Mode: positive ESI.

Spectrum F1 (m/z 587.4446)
95.0854:58[C7H11+] 107.0854:64[C8H11+] 119.0854:100[C9H11+] 121.1010:57 133.1010:82 151.0751:56[C9H11O2+] 165.0907:70[C10H13O2+] 175.1479:73[C13H19+] 207.1376:55[C13H19O2+] 221.1533:94[C14H21O2+]
Assignment: Ion formula probably C40H59O3+. Another ion of the same compound would help confirm this. Retention time: 8.2 min.

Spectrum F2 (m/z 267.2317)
67.0545:22[C5H7+] 81.0699:30[C6H9+ (C11H22O2 lost)] 95.0854:34[C7H11+ (C10H20O2 lost)] 121.1011:30 135.1167:54 149.1325:35[C11H17+ (C6H14O2 lost)] 231.2104:27[C17H27+ (2 H2O lost)] 238.1279:100 249.2214:40[C17H29O+ (H2O lost)] 267.2292:23[C17H31O2+ precursor]
Assignment: Composition C17H31O2+; not identified further. Retention time: 8.2 min.

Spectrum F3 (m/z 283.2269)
55.0183:19[C3H3O+] 55.0548:13[C4H7+] 57.0340:14[C3H5O+] 57.0704:14[C4H9+] 69.0704:28[C5H9+] 73.0286:34[C3H5O2+] 83.0856:28[C6H11+] 97.1012:22[C7H13+ (C10H18O3 lost)] 209.1898:13[C14H25O+ (C3H6O2 lost)] 283.2257:100[C17H31O3+ precursor]
Assignment: A weak lead: MG 14:1, C17H32O4, [M+H-H2O]+. Retention time: 8.9 min.

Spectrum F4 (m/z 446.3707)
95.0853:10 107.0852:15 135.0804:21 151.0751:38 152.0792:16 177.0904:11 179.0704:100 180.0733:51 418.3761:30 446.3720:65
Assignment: Composition C29H49O3+; not identified further. What was isolated is the M+1 isotope of that ion. Retention time: 9.0 min.

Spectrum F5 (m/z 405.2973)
57.0703:4[C4H9+] 64.9778:6 135.0675:4 173.1330:7[C13H17+] 317.2442:22[C19H34NaO2+ (C4H8O2 lost)] 405.2975:100[C23H42NaO4+ precursor]
Assignment: Likely formula C23H42O4 ([M+Na]+, ion C23H42NaO4+). Another ion of the same compound would help confirm this. Retention time: 9.0 min.

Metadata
Source given for the study: environmental samples
Instrument: Q Exactive
Preparation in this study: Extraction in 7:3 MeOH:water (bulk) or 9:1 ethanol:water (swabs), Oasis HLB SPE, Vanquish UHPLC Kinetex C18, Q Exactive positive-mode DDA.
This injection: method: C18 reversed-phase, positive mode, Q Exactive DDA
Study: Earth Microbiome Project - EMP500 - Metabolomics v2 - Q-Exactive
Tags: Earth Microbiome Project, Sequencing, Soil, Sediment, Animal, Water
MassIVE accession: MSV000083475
